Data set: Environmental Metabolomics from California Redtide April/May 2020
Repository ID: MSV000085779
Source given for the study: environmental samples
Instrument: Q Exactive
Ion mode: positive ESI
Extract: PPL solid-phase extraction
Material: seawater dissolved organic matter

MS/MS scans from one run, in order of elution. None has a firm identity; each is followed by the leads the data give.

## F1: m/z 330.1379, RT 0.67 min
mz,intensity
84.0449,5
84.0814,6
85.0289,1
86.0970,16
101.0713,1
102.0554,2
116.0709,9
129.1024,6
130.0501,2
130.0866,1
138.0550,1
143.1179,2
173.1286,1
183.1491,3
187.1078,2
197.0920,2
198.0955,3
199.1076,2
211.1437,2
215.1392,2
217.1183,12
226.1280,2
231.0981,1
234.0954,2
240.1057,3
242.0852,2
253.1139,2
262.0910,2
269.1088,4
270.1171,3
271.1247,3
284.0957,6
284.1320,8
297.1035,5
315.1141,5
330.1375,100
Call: Mass differences fit CH2O2 to 284.1320, C2H6O to 284.0957, C2H4O2 to 270.1171, C5H8O4 to 198.0955. By mass alone: 138.0550 C7H8NO2+, 130.0866 C6H12NO2+, 130.0501 C5H8NO3+, 129.1024 C6H13N2O+, 116.0709 C5H10NO2+, 102.0554 C4H8NO2+, 101.0713 C4H9N2O+, 86.0970 C5H12N+, 85.0289 C4H5O2+, 84.0814 C5H10N+, 84.0449 C4H6NO+. Often a marker: 86.0970 (leucine or isoleucine immonium), 84.0814 (lysine or pipecolate immonium), 84.0449 (glutamate or glutamine fragment); isomers are possible.

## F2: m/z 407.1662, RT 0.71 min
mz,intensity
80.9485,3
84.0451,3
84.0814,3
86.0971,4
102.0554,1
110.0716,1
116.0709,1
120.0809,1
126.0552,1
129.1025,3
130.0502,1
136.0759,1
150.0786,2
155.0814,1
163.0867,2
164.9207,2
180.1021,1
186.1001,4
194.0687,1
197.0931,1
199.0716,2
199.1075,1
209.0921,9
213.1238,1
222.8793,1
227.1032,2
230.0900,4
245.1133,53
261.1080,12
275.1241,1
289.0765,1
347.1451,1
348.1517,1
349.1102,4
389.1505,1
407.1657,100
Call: Ion C16H27N2O10+, likely [M+H]+ of C16H26N2O10; structure open. Confidence 0.82.
Fragment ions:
- m/z 84.0451 C4H6NO+
- m/z 84.0814 C5H10N+
- m/z 86.0971 C5H12N+
- m/z 129.1025 C6H13N2O+
- m/z 209.0921 C10H13N2O3+
- m/z 245.1133 C10H17N2O5+
- m/z 261.1080 C10H17N2O6+
- m/z 407.1657 C16H27N2O10+ precursor
Possible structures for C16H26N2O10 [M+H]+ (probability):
- COC1=C(N)CC(O)(COC2C(CO)OC(O)C(O)C2O)CC1=NCC(=O)O (in silico): 14%
- something else: 86%

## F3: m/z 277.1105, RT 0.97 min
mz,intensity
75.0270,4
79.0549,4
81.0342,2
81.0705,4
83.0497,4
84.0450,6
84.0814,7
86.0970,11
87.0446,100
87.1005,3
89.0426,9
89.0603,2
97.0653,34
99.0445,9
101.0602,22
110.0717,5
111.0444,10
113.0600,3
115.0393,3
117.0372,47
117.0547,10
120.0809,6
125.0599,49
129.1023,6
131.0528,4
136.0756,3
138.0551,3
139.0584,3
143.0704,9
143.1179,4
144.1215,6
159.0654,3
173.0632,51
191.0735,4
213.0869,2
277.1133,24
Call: By mass alone: 143.0704 C7H11O3+, 125.0599 C7H9O2+, 120.0809 C8H10N+, 117.0547 C5H9O3+, 111.0444 C6H7O2+, 101.0602 C5H9O2+, 99.0445 C5H7O2+, 97.0653 C6H9O+, 87.0446 C4H7O2+, 86.0970 C5H12N+, 84.0814 C5H10N+, 84.0450 C4H6NO+.

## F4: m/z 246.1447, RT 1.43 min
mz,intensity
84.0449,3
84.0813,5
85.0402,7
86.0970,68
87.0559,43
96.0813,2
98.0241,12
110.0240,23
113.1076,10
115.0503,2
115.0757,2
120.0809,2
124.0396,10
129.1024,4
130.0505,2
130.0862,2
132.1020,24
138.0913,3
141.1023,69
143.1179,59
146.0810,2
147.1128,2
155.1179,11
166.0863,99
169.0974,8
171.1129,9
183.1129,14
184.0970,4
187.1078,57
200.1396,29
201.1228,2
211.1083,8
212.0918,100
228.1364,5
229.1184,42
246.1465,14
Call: Ion C10H20N3O4+, likely [M+H]+ of C10H19N3O4; structure open. Class: Carboxylic acids and derivatives. Confidence 0.98.
Fragment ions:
- m/z 84.0813 C5H10N+
- m/z 85.0402 C3H5N2O+
- m/z 86.0970 C5H12N+
- m/z 87.0559 C3H7N2O+
- m/z 98.0241 C4H4NO2+
- m/z 110.0240 C5H4NO2+
- m/z 113.1076 C6H13N2+
- m/z 124.0396 C6H6NO2+
- m/z 129.1024 C6H13N2O+
- m/z 132.1020 C6H14NO2+
- m/z 141.1023 C7H13N2O+
- m/z 143.1179 C7H15N2O+
- m/z 155.1179 C8H15N2O+ loss of C2H5NO3
- m/z 166.0863 C9H12NO2+ loss of CH8N2O2
- m/z 169.0974 C8H13N2O2+ loss of C2H7NO2
- m/z 171.1129 C8H15N2O2+ loss of C2H5NO2
- m/z 183.1129 C9H15N2O2+ loss of CH5NO2
- m/z 184.0970 C9H14NO3+ loss of CH6N2O
- m/z 187.1078 C8H15N2O3+ loss of C2H5NO
- m/z 200.1396 C9H18N3O2+ loss of CH2O2
- m/z 211.1083 C10H15N2O3+ loss of H2O + NH3
- m/z 229.1184 C10H17N2O4+ loss of NH3
- m/z 246.1465 C10H20N3O4+ precursor
Possible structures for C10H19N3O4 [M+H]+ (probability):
- Asparaginyl-Isoleucine, CCC(C)C(NC(=O)C(N)CC(N)=O)C(=O)O: 18%
- Asn-Leu, CC(C)CC(NC(=O)C(N)CC(N)=O)C(=O)O: 4%
- something else: 78%

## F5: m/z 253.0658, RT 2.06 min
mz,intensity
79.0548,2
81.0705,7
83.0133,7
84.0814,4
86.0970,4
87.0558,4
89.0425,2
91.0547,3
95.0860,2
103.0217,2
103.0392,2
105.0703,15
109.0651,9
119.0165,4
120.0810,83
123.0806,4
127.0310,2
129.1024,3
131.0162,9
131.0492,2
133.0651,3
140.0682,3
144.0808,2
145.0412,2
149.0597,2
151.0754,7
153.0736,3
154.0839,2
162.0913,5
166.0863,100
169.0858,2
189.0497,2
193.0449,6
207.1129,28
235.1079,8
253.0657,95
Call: By mass alone: 120.0810 C8H10N+, 109.0651 C7H9O+, 105.0703 C8H9+, 83.0133 C4H3O2+, 81.0705 C6H9+. Often a marker: 120.0810 (phenylalanine immonium); isomers are possible.

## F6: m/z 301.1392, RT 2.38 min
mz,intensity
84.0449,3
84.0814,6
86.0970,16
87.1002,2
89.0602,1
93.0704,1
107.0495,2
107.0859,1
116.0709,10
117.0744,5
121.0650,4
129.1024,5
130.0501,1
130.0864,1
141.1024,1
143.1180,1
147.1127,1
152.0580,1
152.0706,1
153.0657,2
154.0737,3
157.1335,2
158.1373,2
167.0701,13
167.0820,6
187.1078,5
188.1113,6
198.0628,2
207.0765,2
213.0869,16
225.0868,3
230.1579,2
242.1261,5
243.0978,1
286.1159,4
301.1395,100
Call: Ion formula probably C13H21N2O6+. This spectrum alone may not be enough to confirm it. Confidence 0.64.
Fragment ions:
- m/z 84.0449 C4H6NO+
- m/z 84.0814 C5H10N+
- m/z 86.0970 C5H12N+
- m/z 89.0602 C4H9O2+
- m/z 93.0704 C7H9+
- m/z 107.0495 C7H7O+
- m/z 107.0859 C8H11+
- m/z 116.0709 C5H10NO2+
- m/z 121.0650 C8H9O+
- m/z 129.1024 C6H13N2O+
- m/z 130.0501 C5H8NO3+
- m/z 130.0864 C6H12NO2+
- m/z 141.1024 C7H13N2O+
- m/z 143.1180 C7H15N2O+
- m/z 147.1127 C6H15N2O2+
- m/z 152.0706 C8H10NO2+
- m/z 153.0657 C7H9N2O2+
- m/z 154.0737 C7H10N2O2+•
- m/z 157.1335 C8H17N2O+
- m/z 167.0701 C9H11O3+
- m/z 167.0820 C8H11N2O2+
- m/z 187.1078 C8H15N2O3+
- m/z 207.0765 C10H11N2O3+ loss of C3H10O3
- m/z 213.0869 C9H13N2O4+ loss of C4H8O2
- m/z 225.0868 C10H13N2O4+ loss of C3H8O2
- m/z 242.1261 C11H18N2O4+•
- m/z 243.0978 C10H15N2O5+ loss of C3H6O
- m/z 286.1159 C12H18N2O6+•
- m/z 301.1395 C13H21N2O6+ precursor

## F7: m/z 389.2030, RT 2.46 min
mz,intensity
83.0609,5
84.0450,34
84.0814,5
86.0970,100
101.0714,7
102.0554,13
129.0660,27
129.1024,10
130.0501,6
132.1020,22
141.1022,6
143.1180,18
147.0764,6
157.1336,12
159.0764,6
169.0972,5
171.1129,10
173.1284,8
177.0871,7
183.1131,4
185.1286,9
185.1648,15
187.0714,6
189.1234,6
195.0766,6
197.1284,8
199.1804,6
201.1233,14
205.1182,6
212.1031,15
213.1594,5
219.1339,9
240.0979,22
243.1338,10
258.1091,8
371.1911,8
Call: Ion C16H29N4O7+, likely [M+H]+ of C16H28N4O7; structure open. A better scan would help confirm this. Confidence 0.90.
Fragment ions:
- m/z 83.0609 C4H7N2+
- m/z 84.0450 C4H6NO+
- m/z 84.0814 C5H10N+
- m/z 86.0970 C5H12N+
- m/z 101.0714 C4H9N2O+
- m/z 102.0554 C4H8NO2+
- m/z 129.0660 C5H9N2O2+
- m/z 129.1024 C6H13N2O+
- m/z 130.0501 C5H8NO3+
- m/z 132.1020 C6H14NO2+
- m/z 141.1022 C7H13N2O+
- m/z 143.1180 C7H15N2O+
- m/z 147.0764 C5H11N2O3+
- m/z 157.1336 C8H17N2O+
- m/z 159.0764 C6H11N2O3+
- m/z 169.0972 C8H13N2O2+
- m/z 171.1129 C8H15N2O2+
- m/z 173.1284 C8H17N2O2+
- m/z 177.0871 C6H13N2O4+
- m/z 183.1131 C9H15N2O2+
- m/z 185.1286 C9H17N2O2+
- m/z 185.1648 C10H21N2O+
- m/z 187.0714 C7H11N2O4+
- m/z 189.1234 C8H17N2O3+
- m/z 195.0766 C9H11N2O3+
- m/z 197.1284 C10H17N2O2+
- m/z 199.1804 C11H23N2O+
- m/z 201.1233 C9H17N2O3+
- m/z 205.1182 C8H17N2O4+
- m/z 212.1031 C9H14N3O3+
- m/z 213.1594 C11H21N2O2+
- m/z 219.1339 C9H19N2O4+
- m/z 240.0979 C10H14N3O4+
- m/z 243.1338 C11H19N2O4+
- m/z 258.1091 C10H16N3O5+

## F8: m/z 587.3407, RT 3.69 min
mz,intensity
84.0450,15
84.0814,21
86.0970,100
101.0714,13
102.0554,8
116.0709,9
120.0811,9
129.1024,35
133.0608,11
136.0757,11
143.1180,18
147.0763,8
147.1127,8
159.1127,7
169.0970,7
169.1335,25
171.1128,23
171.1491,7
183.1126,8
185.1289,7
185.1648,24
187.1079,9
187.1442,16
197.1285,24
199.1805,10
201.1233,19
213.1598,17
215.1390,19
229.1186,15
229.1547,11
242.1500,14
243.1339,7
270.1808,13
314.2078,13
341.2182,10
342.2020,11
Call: Ion formula probably C26H47N6O9+. Confidence 0.54.
Fragment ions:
- m/z 84.0450 C4H6NO+
- m/z 84.0814 C5H10N+
- m/z 86.0970 C5H12N+
- m/z 101.0714 C4H9N2O+
- m/z 102.0554 C4H8NO2+
- m/z 116.0709 C5H10NO2+
- m/z 120.0811 C8H10N+
- m/z 129.1024 C6H13N2O+
- m/z 133.0608 C4H9N2O3+
- m/z 136.0757 C8H10NO+
- m/z 143.1180 C7H15N2O+
- m/z 147.0763 C5H11N2O3+
- m/z 147.1127 C6H15N2O2+
- m/z 159.1127 C7H15N2O2+
- m/z 169.0970 C8H13N2O2+
- m/z 169.1335 C9H17N2O+
- m/z 171.1128 C8H15N2O2+
- m/z 171.1491 C9H19N2O+
- m/z 183.1126 C9H15N2O2+
- m/z 185.1289 C9H17N2O2+
- m/z 185.1648 C10H21N2O+
- m/z 187.1079 C8H15N2O3+
- m/z 187.1442 C9H19N2O2+
- m/z 197.1285 C10H17N2O2+
- m/z 199.1805 C11H23N2O+
- m/z 201.1233 C9H17N2O3+
- m/z 213.1598 C11H21N2O2+
- m/z 215.1390 C10H19N2O3+
- m/z 229.1186 C10H17N2O4+
- m/z 229.1547 C11H21N2O3+
- m/z 242.1500 C11H20N3O3+
- m/z 243.1339 C11H19N2O4+
- m/z 270.1808 C13H24N3O3+
- m/z 314.2078 C15H28N3O4+
- m/z 342.2020 C16H28N3O5+

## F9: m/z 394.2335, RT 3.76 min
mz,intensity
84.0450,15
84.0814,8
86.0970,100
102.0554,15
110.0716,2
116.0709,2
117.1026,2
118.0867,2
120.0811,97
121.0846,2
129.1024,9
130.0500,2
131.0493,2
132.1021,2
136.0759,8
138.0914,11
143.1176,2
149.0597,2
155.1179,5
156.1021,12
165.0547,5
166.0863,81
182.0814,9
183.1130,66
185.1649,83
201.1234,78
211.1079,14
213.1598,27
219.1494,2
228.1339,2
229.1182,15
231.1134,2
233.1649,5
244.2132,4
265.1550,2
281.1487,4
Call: [M+H]+ of C20H31N3O5; a weak lead is Val-Leu-Tyr, CC(C)CC(NC(=O)C(N)C(C)C)C(=O)NC(Cc1ccc(O)cc1)C(=O)O or something close to it. Class: Polypeptides. Confidence 0.51.
Fragment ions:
- m/z 84.0450 C4H6NO+
- m/z 84.0814 C5H10N+
- m/z 86.0970 C5H12N+
- m/z 102.0554 C4H8NO2+
- m/z 120.0811 C8H10N+
- m/z 129.1024 C6H13N2O+
- m/z 136.0759 C8H10NO+
- m/z 138.0914 C8H12NO+
- m/z 155.1179 C8H15N2O+
- m/z 156.1021 C8H14NO2+
- m/z 165.0547 C9H9O3+
- m/z 166.0863 C9H12NO2+
- m/z 182.0814 C9H12NO3+
- m/z 183.1130 C9H15N2O2+
- m/z 185.1649 C10H21N2O+
- m/z 201.1234 C9H17N2O3+
- m/z 211.1079 C10H15N2O3+
- m/z 213.1598 C11H21N2O2+
- m/z 229.1182 C10H17N2O4+
- m/z 233.1649 C14H21N2O+

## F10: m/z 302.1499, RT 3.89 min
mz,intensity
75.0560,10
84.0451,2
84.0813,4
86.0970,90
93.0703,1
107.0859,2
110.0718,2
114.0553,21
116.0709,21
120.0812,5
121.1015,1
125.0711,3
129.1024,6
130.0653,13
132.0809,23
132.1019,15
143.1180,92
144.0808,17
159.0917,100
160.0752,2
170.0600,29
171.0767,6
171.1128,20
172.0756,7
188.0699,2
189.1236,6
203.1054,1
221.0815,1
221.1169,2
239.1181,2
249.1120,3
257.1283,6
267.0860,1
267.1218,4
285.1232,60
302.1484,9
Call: [M+H]+ of C16H19N3O3; probably trp-pro, NC(Cc1c[nH]c2ccccc12)C(=O)N1CCCC1C(=O)O or a near isomer. Class: Carboxylic acids and derivatives. Confidence 0.79.
Fragment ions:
- m/z 75.0560 C2H7N2O+
- m/z 84.0813 C5H10N+
- m/z 86.0970 C5H12N+
- m/z 114.0553 C5H8NO2+
- m/z 116.0709 C5H10NO2+
- m/z 120.0812 C8H10N+
- m/z 129.1024 C6H13N2O+
- m/z 130.0653 C9H8N+
- m/z 132.0809 C9H10N+
- m/z 132.1019 C6H14NO2+
- m/z 143.1180 C7H15N2O+
- m/z 144.0808 C10H10N+
- m/z 159.0917 C10H11N2+
- m/z 170.0600 C11H8NO+
- m/z 171.0767 C7H11N2O3+
- m/z 171.1128 C8H15N2O2+
- m/z 172.0756 C11H10NO+
- m/z 257.1283 C15H17N2O2+ loss of CH3NO
- m/z 285.1232 C16H17N2O3+ loss of NH3
- m/z 302.1484 C16H20N3O3+ precursor
Possible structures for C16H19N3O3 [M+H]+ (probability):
- trp-pro, NC(Cc1c[nH]c2ccccc12)C(=O)N1CCCC1C(=O)O: 79%
- something else: 21%

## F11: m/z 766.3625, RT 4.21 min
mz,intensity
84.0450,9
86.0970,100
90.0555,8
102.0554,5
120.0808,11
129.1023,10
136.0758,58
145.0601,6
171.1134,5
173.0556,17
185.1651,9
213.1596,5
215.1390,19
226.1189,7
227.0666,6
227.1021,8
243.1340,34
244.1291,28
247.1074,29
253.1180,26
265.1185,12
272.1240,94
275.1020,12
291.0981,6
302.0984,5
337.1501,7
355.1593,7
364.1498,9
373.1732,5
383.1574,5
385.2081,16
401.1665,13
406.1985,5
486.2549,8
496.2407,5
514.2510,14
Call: By mass alone: 173.0556 C6H9N2O4+, 171.1134 C8H15N2O2+, 136.0758 C8H10NO+, 129.1023 C6H13N2O+, 120.0808 C8H10N+, 102.0554 C4H8NO2+, 90.0555 C3H8NO2+, 86.0970 C5H12N+, 84.0450 C4H6NO+. Often a marker: 136.0758 (tyrosine immonium), 86.0970 (leucine or isoleucine immonium); isomers are possible.

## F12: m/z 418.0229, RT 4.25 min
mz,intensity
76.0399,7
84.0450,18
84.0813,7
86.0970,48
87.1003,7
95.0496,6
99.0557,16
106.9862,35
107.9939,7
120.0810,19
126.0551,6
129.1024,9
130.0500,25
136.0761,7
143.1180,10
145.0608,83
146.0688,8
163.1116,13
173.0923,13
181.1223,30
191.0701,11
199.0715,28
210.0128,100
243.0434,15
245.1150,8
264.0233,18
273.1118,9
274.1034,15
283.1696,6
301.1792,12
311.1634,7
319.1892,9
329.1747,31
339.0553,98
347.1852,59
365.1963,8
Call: By mass alone: 173.0923 C7H13N2O3+, 163.1116 C11H15O+, 145.0608 C5H9N2O3+, 143.1180 C7H15N2O+, 136.0761 C8H10NO+, 130.0500 C5H8NO3+, 129.1024 C6H13N2O+, 126.0551 C6H8NO2+, 120.0810 C8H10N+, 99.0557 C4H7N2O+, 95.0496 C6H7O+, 86.0970 C5H12N+, 84.0813 C5H10N+, 84.0450 C4H6NO+, 76.0399 C2H6NO2+. Often a marker: 120.0810 (phenylalanine immonium), 86.0970 (leucine or isoleucine immonium), 84.0450 (glutamate or glutamine fragment); isomers are possible.

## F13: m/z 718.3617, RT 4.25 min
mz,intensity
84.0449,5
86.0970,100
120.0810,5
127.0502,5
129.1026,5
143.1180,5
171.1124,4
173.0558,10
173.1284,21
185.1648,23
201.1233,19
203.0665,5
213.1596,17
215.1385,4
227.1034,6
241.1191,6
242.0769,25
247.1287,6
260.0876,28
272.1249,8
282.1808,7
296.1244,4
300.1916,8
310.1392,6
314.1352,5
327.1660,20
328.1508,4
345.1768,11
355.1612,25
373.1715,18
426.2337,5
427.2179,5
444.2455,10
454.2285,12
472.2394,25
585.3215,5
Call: By mass alone: 173.1284 C8H17N2O2+, 173.0558 C6H9N2O4+, 127.0502 C5H7N2O2+, 86.0970 C5H12N+, 84.0449 C4H6NO+. Often a marker: 86.0970 (leucine or isoleucine immonium); isomers are possible.

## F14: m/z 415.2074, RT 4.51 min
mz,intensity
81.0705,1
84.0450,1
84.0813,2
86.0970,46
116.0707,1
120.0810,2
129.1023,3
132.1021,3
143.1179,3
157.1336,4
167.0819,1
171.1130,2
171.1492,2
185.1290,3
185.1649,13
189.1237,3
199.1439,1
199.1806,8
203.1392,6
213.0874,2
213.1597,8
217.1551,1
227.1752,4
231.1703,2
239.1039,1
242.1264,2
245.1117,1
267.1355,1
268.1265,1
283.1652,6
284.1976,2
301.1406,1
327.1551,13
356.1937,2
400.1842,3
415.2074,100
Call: Mass differences fit C5H8O4 to 283.1652. Ranked ion formulas (unconfirmed): C19H31N2O8+ (100% of fragment height). If C19H31N2O8+: main product ions: 327.1551 C15H23N2O6+, 283.1652 C14H23N2O4+, 231.1703 C11H23N2O3+, 227.1752 C12H23N2O2+, 213.1597 C11H21N2O2+, 203.1392 C9H19N2O3+, 199.1806 C11H23N2O+, 189.1237 C8H17N2O3+, 185.1649 C10H21N2O+, 185.1290 C9H17N2O2+, 171.1130 C8H15N2O2+, 157.1336 C8H17N2O+, 143.1179 C7H15N2O+, 132.1021 C6H14NO2+, 129.1023 C6H13N2O+, 120.0810 C8H10N+, 86.0970 C5H12N+, 84.0813 C5H10N+.

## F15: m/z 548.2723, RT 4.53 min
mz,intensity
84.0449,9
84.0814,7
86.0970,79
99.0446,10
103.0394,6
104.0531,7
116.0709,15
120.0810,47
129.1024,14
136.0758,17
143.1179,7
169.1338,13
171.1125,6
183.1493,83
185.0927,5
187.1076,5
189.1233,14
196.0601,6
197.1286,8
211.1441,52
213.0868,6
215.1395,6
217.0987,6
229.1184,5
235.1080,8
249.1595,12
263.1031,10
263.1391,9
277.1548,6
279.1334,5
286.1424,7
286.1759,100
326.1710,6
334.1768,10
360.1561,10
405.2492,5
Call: Ion C26H38N5O8+, likely [M+H]+ of C26H37N5O8; structure open. Class: Polypeptides. Confidence 0.82.
Fragment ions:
- m/z 84.0449 C4H6NO+
- m/z 84.0814 C5H10N+
- m/z 86.0970 C5H12N+
- m/z 99.0446 C5H7O2+
- m/z 103.0394 C4H7O3+
- m/z 116.0709 C5H10NO2+
- m/z 120.0810 C8H10N+
- m/z 129.1024 C6H13N2O+
- m/z 136.0758 C8H10NO+
- m/z 143.1179 C7H15N2O+
- m/z 169.1338 C9H17N2O+
- m/z 171.1125 C8H15N2O2+
- m/z 183.1493 C10H19N2O+
- m/z 185.0927 C8H13N2O3+
- m/z 187.1076 C8H15N2O3+
- m/z 189.1233 C8H17N2O3+
- m/z 196.0601 C9H10NO4+
- m/z 197.1286 C10H17N2O2+
- m/z 211.1441 C11H19N2O2+
- m/z 213.0868 C9H13N2O4+
- m/z 215.1395 C10H19N2O3+
- m/z 229.1184 C10H17N2O4+
- m/z 235.1080 C12H15N2O3+
- m/z 249.1595 C14H21N2O2+
- m/z 263.1031 C13H15N2O4+
- m/z 263.1391 C14H19N2O3+
- m/z 277.1548 C15H21N2O3+
- m/z 286.1759 C13H24N3O4+
- m/z 326.1710 C15H24N3O5+
- m/z 334.1768 C17H24N3O4+
- m/z 360.1561 C18H22N3O5+

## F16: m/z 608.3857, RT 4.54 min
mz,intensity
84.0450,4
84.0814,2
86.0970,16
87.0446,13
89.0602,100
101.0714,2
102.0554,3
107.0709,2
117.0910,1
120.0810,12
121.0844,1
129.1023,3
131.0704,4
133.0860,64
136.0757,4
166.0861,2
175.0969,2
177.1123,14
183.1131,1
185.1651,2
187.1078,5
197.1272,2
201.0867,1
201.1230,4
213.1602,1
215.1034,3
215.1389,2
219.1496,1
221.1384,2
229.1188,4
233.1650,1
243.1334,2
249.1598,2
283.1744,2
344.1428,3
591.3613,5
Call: [M+NH4]+ of C26H54O14; best candidate, uncertain: HO-PEG13-OH, OCCOCCOCCOCCOCCOCCOCCOCCOCCOCCOCCOCCOCCO. Confidence 0.52.
Fragment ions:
- m/z 87.0446 C4H7O2+
- m/z 89.0602 C4H9O2+
- m/z 131.0704 C6H11O3+
- m/z 133.0860 C6H13O3+
- m/z 177.1123 C8H17O4+
- m/z 591.3613 C26H55O14+ loss of NH3
Possible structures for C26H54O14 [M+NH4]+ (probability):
- HO-PEG13-OH, OCCOCCOCCOCCOCCOCCOCCOCCOCCOCCOCCOCCOCCO: 52%
- something else: 48%
